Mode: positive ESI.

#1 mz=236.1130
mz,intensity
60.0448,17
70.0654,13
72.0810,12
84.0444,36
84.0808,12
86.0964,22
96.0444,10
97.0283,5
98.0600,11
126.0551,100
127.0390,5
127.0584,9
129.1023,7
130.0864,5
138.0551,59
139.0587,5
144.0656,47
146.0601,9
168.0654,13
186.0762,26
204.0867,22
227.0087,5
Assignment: [M+H]+ of C9H17NO6; probably Methyl 2-acetamido-2-deoxy-glucopyranoside, COC1OC(CO)C(O)C(O)C1NC(C)=O or a near isomer. It comes off at 0.4 min.
Ranked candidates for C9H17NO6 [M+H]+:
Methyl 2-acetamido-2-deoxy-glucopyranoside, COC1OC(CO)C(O)C(O)C1NC(C)=O: 29%
COC1OC(CO)C(O)C(NC(C)=O)C1O: 4%
COC1OC(C(O)CO)C(O)C1NC(C)=O: 3%
something else: 64%
Peak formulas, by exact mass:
60.0448: C2H6NO+ (loss of C7H12O5)
70.0654: C4H8N+ (loss of C5H10O6)
72.0810: C4H10N+ (loss of C5H8O6)
84.0444: C4H6NO+ (loss of C5H12O5)
84.0808: C5H10N+ (loss of C4H8O6)
86.0964: C5H12N+ (loss of C4H6O6)
96.0444: C5H6NO+ (loss of C4H12O5)
97.0283: C5H5O2+ (loss of C4H13NO4)
98.0600: C5H8NO+ (loss of C4H10O5)
126.0551: C6H8NO2+ (loss of C3H10O4)
127.0390: C6H7O3+ (loss of C3H11NO3)
130.0864: C6H12NO2+ (loss of C3H6O4)
138.0551: C7H8NO2+ (loss of C2H10O4)
144.0656: C6H10NO3+ (loss of C3H8O3)
146.0601: C9H8NO+ (loss of H10O5)
168.0654: C8H10NO3+ (loss of CH8O3)
186.0762: C8H12NO4+ (loss of CH6O2)
204.0867: C8H14NO5+ (loss of CH4O)

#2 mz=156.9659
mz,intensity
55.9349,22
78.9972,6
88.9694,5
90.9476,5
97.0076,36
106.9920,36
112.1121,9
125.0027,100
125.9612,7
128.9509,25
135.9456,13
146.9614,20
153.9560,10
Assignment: Reads as inorganic or metal-containing ion. It comes off at 0.9 min.

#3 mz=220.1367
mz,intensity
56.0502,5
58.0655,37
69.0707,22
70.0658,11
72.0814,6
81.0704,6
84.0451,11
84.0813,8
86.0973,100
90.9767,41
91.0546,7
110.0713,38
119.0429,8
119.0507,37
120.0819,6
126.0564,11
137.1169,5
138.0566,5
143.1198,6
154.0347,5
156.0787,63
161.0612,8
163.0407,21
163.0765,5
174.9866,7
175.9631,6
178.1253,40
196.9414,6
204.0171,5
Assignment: Ion formula probably C9H19N2O4+. The selected precursor is its M+1 isotope peak. It comes off at 1.4 min.

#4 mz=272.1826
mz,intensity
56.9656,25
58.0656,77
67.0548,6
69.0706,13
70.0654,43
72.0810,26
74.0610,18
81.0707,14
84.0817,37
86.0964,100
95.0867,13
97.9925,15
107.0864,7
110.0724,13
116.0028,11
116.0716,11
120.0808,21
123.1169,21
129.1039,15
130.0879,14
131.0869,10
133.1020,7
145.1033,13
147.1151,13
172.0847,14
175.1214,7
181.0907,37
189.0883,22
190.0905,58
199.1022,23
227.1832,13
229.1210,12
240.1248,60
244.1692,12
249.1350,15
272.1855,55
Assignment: Low-mass fragments fit 95.0867 C7H11+, 86.0964 C5H12N+, 74.0610 C3H8NO+, 72.0810 C4H10N+, 70.0654 C4H8N+, 69.0706 C5H9+, 67.0548 C5H7+, 58.0656 C3H8N+. It comes off at 1.9 min.

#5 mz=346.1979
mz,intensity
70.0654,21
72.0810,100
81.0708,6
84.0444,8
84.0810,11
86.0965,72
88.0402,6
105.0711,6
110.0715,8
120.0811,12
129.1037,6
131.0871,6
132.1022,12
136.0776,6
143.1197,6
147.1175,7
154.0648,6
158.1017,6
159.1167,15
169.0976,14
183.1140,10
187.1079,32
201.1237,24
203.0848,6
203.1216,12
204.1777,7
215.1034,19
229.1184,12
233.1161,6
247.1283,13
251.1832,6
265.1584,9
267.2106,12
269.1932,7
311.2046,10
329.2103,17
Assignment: Ion formula probably C15H28N3O6+. It comes off at 2.0 min.
Ranked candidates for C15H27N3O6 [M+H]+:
Val-Asp-Leu, CC(C)CC(NC(=O)C(CC(=O)O)NC(=O)C(N)C(C)C)C(=O)O: 8%
Val-Asp-Ile, CCC(C)C(NC(=O)C(CC(=O)O)NC(=O)C(N)C(C)C)C(=O)O: 7%
Leu-Asp-Val, CC(C)CC(N)C(=O)NC(CC(=O)O)C(=O)NC(C(=O)O)C(C)C: 6%
something else: 79%
Peak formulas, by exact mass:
70.0654: C4H8N+
72.0810: C4H10N+
81.0708: C6H9+
84.0444: C4H6NO+
84.0810: C5H10N+
86.0965: C5H12N+
88.0402: C3H6NO2+
105.0711: C8H9+
110.0715: C5H8N3+
120.0811: C8H10N+
132.1022: C6H14NO2+
147.1175: C11H15+ (loss of C4H13N3O6)
154.0648: C11H8N+ (loss of C4H20N2O6)
159.1167: C12H15+ (loss of C3H13N3O6)
169.0976: C8H13N2O2+ (loss of C7H15NO4)
183.1140: C9H15N2O2+ (loss of C6H13NO4)
187.1079: C8H15N2O3+ (loss of C7H13NO3)
201.1237: C9H17N2O3+ (loss of C6H11NO3)
215.1034: C9H15N2O4+ (loss of C6H13NO2)
229.1184: C10H17N2O4+ (loss of C5H11NO2)
233.1161: C14H17O3+ (loss of CH11N3O3)
247.1283: C10H19N2O5+ (loss of C5H9NO)

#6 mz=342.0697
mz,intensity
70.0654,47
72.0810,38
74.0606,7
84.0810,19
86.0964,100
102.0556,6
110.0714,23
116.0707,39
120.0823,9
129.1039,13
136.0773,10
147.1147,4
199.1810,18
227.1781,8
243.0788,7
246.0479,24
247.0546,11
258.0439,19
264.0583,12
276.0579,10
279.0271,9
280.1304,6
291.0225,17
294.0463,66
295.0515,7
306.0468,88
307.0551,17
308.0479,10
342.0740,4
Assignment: Low-mass fragments fit 116.0707 C5H10NO2+, 102.0556 C4H8NO2+, 86.0964 C5H12N+, 84.0810 C5H10N+, 74.0606 C3H8NO+, 72.0810 C4H10N+, 70.0654 C4H8N+. It comes off at 2.0 min.

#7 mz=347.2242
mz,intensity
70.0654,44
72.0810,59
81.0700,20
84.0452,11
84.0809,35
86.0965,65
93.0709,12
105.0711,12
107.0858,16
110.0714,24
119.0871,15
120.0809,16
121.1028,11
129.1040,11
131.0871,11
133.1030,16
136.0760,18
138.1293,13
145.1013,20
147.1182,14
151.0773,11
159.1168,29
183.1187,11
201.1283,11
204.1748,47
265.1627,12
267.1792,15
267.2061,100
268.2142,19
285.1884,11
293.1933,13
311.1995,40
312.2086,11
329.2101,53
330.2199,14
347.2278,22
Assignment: Losses from the precursor: 3 H2O to 293.1933. Low-mass fragments fit 159.1168 C12H15+, 145.1013 C11H13+, 120.0809 C8H10N+, 107.0858 C8H11+, 105.0711 C8H9+, 93.0709 C7H9+, 86.0965 C5H12N+, 84.0809 C5H10N+, 84.0452 C4H6NO+, 81.0700 C6H9+, 72.0810 C4H10N+, 70.0654 C4H8N+. It comes off at 2.0 min.

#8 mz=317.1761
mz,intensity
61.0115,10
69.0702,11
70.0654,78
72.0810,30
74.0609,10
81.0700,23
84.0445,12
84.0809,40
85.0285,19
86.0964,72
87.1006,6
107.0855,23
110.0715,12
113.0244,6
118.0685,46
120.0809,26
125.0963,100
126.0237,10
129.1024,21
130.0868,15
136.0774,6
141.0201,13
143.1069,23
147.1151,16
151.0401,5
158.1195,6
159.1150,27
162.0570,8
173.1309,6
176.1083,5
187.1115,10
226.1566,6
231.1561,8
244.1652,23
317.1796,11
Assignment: Low-mass fragments fit 120.0809 C8H10N+, 113.0244 C5H5O3+, 107.0855 C8H11+, 86.0964 C5H12N+, 85.0285 C4H5O2+, 84.0809 C5H10N+, 84.0445 C4H6NO+, 81.0700 C6H9+, 74.0609 C3H8NO+, 72.0810 C4H10N+, 70.0654 C4H8N+, 69.0702 C5H9+. It comes off at 2.1 min.

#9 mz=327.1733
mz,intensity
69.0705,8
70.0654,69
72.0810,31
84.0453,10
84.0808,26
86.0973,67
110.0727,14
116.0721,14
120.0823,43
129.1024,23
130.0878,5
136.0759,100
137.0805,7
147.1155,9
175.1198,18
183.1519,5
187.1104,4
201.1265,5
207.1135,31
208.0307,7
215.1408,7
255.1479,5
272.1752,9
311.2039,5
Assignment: Low-mass fragments fit 86.0973 C5H12N+, 84.0808 C5H10N+, 84.0453 C4H6NO+, 72.0810 C4H10N+, 70.0654 C4H8N+, 69.0705 C5H9+. It comes off at 2.1 min.

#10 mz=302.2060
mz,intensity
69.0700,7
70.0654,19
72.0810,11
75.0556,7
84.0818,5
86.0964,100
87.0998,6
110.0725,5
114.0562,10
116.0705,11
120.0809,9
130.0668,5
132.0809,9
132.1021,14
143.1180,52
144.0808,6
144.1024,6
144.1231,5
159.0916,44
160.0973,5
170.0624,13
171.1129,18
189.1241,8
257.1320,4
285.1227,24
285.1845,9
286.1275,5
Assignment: C14H28N3O4+; most likely C14H27N3O4 as [M+H]+. No structure assigned. It comes off at 2.2 min.
Peak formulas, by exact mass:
69.0700: C5H9+
70.0654: C4H8N+
72.0810: C4H10N+
75.0556: C2H7N2O+
84.0818: C5H10N+
86.0964: C5H12N+
114.0562: C5H8NO2+ (loss of C9H20N2O2)
116.0705: C5H10NO2+ (loss of C9H18N2O2)
120.0809: C8H10N+ (loss of C6H18N2O4)
132.0809: C9H10N+ (loss of C5H18N2O4)
132.1021: C6H14NO2+ (loss of C8H14N2O2)
143.1180: C7H15N2O+ (loss of C7H13NO3)
144.0808: C10H10N+ (loss of C4H18N2O4)
144.1024: C7H14NO2+ (loss of C7H14N2O2)
159.0916: C10H11N2+ (loss of C4H17NO4)
171.1129: C8H15N2O2+ (loss of C6H13NO2)
189.1241: C8H17N2O3+ (loss of C6H11NO)

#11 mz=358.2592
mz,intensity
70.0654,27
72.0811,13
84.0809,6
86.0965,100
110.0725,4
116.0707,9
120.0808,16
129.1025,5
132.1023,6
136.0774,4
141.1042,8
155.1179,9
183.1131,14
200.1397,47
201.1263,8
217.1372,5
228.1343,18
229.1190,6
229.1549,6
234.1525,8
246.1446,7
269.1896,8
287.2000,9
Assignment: Low-mass fragments fit 120.0808 C8H10N+, 116.0707 C5H10NO2+, 86.0965 C5H12N+, 84.0809 C5H10N+, 72.0811 C4H10N+, 70.0654 C4H8N+. Candidate ion formulas, none certain: C19H36NO5+ (score 0.29, explains 69%). It comes off at 2.2 min.

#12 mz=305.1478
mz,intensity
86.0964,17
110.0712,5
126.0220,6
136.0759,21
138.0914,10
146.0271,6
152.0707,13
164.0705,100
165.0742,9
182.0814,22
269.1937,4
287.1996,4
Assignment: Low-mass fragments fit 86.0964 C5H12N+. Candidate ion formulas, none certain: C16H21N2O4+ (score 0.26, explains 80%). It comes off at 2.5 min.

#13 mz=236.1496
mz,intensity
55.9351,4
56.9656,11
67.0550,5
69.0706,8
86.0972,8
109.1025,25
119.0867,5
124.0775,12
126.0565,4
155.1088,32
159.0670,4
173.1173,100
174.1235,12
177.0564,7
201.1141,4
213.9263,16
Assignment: C10H22NO5+; most likely C10H18O5 as [M+NH4]+. No structure assigned. This scan alone may not settle the call. It comes off at 2.5 min.
Peak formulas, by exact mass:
67.0550: C5H7+ (loss of C5H15NO5)
69.0706: C5H9+ (loss of C5H13NO5)
109.1025: C8H13+ (loss of C2H9NO5)
119.0867: C9H11+ (loss of CH11NO5)
173.1173: C9H17O3+ (loss of CH5NO2)

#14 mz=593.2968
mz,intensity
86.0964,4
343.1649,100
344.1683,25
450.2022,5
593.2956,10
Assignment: Candidate ion formulas, none certain: C32H41N4O7+ (score 0.15, explains 100%). It comes off at 2.9 min.

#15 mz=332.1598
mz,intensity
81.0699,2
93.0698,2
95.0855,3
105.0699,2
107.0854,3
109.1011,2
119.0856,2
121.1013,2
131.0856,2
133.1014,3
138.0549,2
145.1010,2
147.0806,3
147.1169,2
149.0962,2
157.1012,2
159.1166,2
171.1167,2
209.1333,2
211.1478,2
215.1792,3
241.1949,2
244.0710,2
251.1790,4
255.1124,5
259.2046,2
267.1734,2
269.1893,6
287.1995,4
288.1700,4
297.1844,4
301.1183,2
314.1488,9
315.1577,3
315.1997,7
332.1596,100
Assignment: C17H22N3O4+; most likely C17H21N3O4 as [M+H]+. No structure assigned. This scan alone may not settle the call. It comes off at 3.0 min.
Ranked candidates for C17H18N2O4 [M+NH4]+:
DMCM, CCc1c(C(=O)OC)ncc2[nH]c3cc(OC)c(OC)cc3c12: 15%
something else: 85%
Peak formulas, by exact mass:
81.0699: C6H9+
93.0698: C7H9+
95.0855: C7H11+
105.0699: C8H9+
107.0854: C8H11+
109.1011: C8H13+
119.0856: C9H11+
121.1013: C9H13+
131.0856: C10H11+
133.1014: C10H13+ (loss of C7H9N3O4)
138.0549: C7H8NO2+ (loss of C10H14N2O2)
145.1010: C11H13+ (loss of C6H9N3O4)
147.0806: C10H11O+ (loss of C7H11N3O3)
147.1169: C11H15+ (loss of C6H7N3O4)
149.0962: C10H13O+ (loss of C7H9N3O3)
157.1012: C12H13+ (loss of C5H9N3O4)
159.1166: C12H15+ (loss of C5H7N3O4)
171.1167: C13H15+ (loss of C4H7N3O4)
209.1333: C16H17+ (loss of CH5N3O4)
211.1478: C16H19+ (loss of CH3N3O4)
244.0710: C12H10N3O3+ (loss of C5H12O)
255.1124: C15H15N2O2+ (loss of C2H7NO2)
288.1700: C16H22N3O2+ (loss of CO2)
301.1183: C16H17N2O4+ (loss of CH5N)
314.1488: C17H20N3O3+ (loss of H2O)
332.1596: C17H22N3O4+ precursor

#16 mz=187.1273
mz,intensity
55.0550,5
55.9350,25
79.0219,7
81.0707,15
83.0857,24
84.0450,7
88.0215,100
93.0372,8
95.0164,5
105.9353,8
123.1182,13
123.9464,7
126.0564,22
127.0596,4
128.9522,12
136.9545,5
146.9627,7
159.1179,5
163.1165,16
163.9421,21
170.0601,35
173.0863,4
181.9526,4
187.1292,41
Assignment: Ion formula probably C9H19N2S+. The call may need more than this one scan. It comes off at 3.2 min.
Ranked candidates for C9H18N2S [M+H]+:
3-cyclohexyl-1,1-dimethylthiourea, CN(C)C(=S)NC1CCCCC1: 36%
something else: 64%
Peak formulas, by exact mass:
55.0550: C4H7+ (loss of C5H12N2S)
81.0707: C6H9+ (loss of C3H10N2S)
83.0857: C6H11+ (loss of C3H8N2S)
88.0215: C3H6NS+ (loss of C6H13N)
123.1182: C9H15+ (loss of H4N2S)

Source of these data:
Source: Mus musculus
MS platform: Q-Exactive
Preparation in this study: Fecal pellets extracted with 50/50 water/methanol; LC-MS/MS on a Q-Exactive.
Sample metadata: medium: high-fat diet; setting: On counter; extract: 50/50 water/methanol; material: feces; time: collection 5; genotype: LDLR knockout; latitude and longitude as deposited: 32.84 N, 117.26 W; cage: 11; treatment: room air control; dose: 4 weeks
Data set: Mouse Fecal Metabolites
